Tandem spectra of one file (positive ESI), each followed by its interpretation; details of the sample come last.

{"spectrum": "F1", "precursor_mz": 466.4102, "charge_state": "1+", "mzs": [431.352, 421.354, 239.150, 177.113, 161.133, 159.116, 133.086, 131.070, 131.034, 123.116, 117.055, 109.101, 107.086, 95.086, 93.070, 89.060, 87.044, 85.101], "intensities": [160, 479, 297, 119, 119, 138, 526, 122, 175, 135, 155, 110, 171, 188, 146, 867, 1000, 390], "ann": ["", "C23H49O6+", "C10H23O6+", "", "C12H17+", "C12H15+", "", "C6H11O3+", "C5H7O4+", "C9H15+", "C5H9O3+", "C8H13+", "C8H11+", "C7H11+", "C7H9+", "", "C4H7O2+", "C6H13+"]}
Annotation: Best ion formula, uncertain: C25H56NO6+. Confidence 0.53. Eluted at 11.2 min.

{"spectrum": "F2", "precursor_mz": 422.3841, "mzs": [422.383, 377.326, 237.097, 195.123, 177.112, 173.144, 172.141, 171.138, 151.096, 149.023, 133.086, 131.070, 131.034, 127.112, 99.044, 89.060, 87.044, 85.101], "intensities": [112, 619, 77, 465, 106, 226, 392, 413, 82, 916, 466, 92, 471, 88, 149, 1000, 365, 216], "ann": ["C23H52NO5+ (precursor)", "C21H45O5+", "", "C8H19O5+", "", "", "", "C10H19O2+", "C6H15O4+", "", "", "C6H11O3+", "", "C8H15O+", "C5H7O2+", "", "C4H7O2+", "C6H13+"]}
Annotation: Best ion formula, uncertain: C23H52NO5+. Confidence 0.59. Eluted at 11.2 min.
Ranked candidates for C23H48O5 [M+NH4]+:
- 2-[2-[2-(2-pentadecoxyethoxy)ethoxy]ethoxy]ethanol, CCCCCCCCCCCCCCCOCCOCCOCCOCCO: 34%
- other: 66%

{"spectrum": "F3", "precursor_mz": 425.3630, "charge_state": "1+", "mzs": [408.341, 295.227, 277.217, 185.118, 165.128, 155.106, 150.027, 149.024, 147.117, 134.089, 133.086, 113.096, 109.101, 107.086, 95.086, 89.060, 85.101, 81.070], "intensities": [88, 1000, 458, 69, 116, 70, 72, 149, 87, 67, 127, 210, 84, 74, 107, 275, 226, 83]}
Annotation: By mass alone: 165.128 C11H17O+, 147.117 C11H15+, 133.086 C6H13O3+, 113.096 C7H13O+, 109.101 C8H13+, 107.086 C8H11+, 95.086 C7H11+, 89.060 C4H9O2+, 85.101 C6H13+, 81.070 C6H9+. Often a marker: 89.060 (polyethylene glycol unit); isomers are possible. Eluted at 11.2 min.

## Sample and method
MS platform: Q Exactive
Run details: run type: blank
Data set: DOM - Patagonia Fjord
